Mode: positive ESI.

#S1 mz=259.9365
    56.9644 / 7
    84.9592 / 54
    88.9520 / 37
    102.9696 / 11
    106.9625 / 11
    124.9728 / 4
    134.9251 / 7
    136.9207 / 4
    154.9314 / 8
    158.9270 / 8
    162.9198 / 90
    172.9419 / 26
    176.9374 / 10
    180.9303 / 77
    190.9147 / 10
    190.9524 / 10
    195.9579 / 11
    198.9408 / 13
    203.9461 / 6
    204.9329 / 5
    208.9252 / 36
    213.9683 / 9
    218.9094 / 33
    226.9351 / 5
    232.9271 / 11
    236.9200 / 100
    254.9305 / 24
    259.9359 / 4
Likely inorganic or metal-containing ion. It comes off at 815 s. Energy setting: 35.

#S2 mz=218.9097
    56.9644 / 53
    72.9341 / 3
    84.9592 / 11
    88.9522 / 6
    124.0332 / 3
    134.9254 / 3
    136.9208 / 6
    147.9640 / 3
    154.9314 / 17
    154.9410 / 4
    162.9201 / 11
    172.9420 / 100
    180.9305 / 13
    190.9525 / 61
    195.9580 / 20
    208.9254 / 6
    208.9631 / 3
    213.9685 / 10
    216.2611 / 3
Likely inorganic or metal-containing ion. It comes off at 815 s. Energy setting: 35.

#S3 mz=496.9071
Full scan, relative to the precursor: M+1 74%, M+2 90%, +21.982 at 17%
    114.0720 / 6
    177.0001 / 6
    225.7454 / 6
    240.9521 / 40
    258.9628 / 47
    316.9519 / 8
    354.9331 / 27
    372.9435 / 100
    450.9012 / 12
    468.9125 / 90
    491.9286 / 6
Likely inorganic or metal-containing ion. It comes off at 774 s. Energy setting: 35.

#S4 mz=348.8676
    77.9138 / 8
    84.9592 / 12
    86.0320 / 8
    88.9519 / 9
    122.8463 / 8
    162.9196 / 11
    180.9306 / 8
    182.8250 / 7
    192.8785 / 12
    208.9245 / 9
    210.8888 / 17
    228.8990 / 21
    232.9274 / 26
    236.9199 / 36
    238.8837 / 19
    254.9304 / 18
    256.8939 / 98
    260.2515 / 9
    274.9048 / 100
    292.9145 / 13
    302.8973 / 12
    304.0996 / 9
Likely inorganic or metal-containing ion. It comes off at 815 s. Energy setting: 35.

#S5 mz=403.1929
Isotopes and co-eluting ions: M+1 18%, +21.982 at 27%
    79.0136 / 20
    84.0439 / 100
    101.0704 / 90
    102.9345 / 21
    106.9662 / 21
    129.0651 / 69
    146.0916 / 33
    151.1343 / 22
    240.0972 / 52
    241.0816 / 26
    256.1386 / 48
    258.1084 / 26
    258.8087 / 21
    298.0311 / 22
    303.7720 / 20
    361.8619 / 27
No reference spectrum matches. No formula scored well. It comes off at 707 s. Energy setting: 35.

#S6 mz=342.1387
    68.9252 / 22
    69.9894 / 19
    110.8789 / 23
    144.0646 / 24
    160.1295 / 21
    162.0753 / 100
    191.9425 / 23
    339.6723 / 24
Best ion formula, uncertain: C12H24NO10+. Much of the strong signal is not assigned to this ion. It comes off at 786 s. Energy setting: 35.

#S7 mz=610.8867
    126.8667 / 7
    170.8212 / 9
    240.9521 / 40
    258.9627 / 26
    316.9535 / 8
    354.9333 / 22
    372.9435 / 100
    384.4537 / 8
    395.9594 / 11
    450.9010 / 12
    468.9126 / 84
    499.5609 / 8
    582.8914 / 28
Likely inorganic or metal-containing ion. It comes off at 774 s. Energy setting: 35.

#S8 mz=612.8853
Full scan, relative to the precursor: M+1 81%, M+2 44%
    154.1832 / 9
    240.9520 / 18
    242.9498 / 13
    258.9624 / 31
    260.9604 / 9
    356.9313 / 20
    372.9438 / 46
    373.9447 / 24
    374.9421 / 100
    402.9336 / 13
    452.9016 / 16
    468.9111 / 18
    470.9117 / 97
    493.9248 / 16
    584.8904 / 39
Likely inorganic or metal-containing ion. It comes off at 774 s. Energy setting: 35.

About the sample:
Species: Homo sapiens
Acquired on: Obitrap ID-X Tribrid
Study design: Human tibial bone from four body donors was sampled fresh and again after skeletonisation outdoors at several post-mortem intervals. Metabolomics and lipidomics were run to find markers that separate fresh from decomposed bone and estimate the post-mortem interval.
Method: HILIC, positive ESI, metabolomics
Material: tibial bone
Time: 219 days post-mortem
Clinical group: deceased body donor
Decomposition stage: Skeletonised
Study: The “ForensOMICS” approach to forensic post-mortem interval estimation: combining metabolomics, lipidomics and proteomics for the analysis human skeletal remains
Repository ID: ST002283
